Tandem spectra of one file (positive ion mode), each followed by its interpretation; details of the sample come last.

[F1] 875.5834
259.099 415 C15H15O4+
305.104 497
323.113 563
588.350 313
812.595 360
815.565 552 C46H80NaO10+ loss of C2H4O2
816.563 444
872.619 641
873.624 500
875.587 999 precursor
Assignment: Tentative composition C48H84NaO12+. Observed at 401 s.

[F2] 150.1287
120.082 15
134.096 115 C9H12N+ loss of CH4
135.104 505
136.108 90
150.129 999 precursor
Assignment: Tentative composition C10H16N+. A better scan would help confirm this. Observed at 388 s.

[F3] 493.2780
161.060 90 C10H9O2+
167.070 113
183.064 78
185.083 144 C9H13O4+
323.151 109
381.149 116
433.257 216 C23H38NaO6+ loss of C2H4O2
434.257 82
435.271 226
493.279 999 precursor
Assignment: Tentative composition C25H42NaO8+. Observed at 239 s.
Ranked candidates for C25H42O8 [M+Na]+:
  COC(=O)C(C)=CC=CC(C)C(O)C(C)C1OC(CC(OC)OC)C(C)C(OC(C)=O)C1C (0.08)
  COC(=O)C(C)=CC=CC(C)C(OC(C)=O)C(C)C1OC(CC(OC)OC)C(C)C(O)C1C (0.05)
  none of these (0.87)

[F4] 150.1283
120.081 18 C8H10N+ loss of C2H6
134.096 80 C9H12N+ loss of CH4
135.105 415
136.107 49
150.129 999 precursor
Assignment: Tentative composition C10H16N+. Observed at 515 s.

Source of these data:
Instrument: micrOTOF-Q II
This injection: run type: blank
Dataset: Tomato Plant 3D Swabs with controls
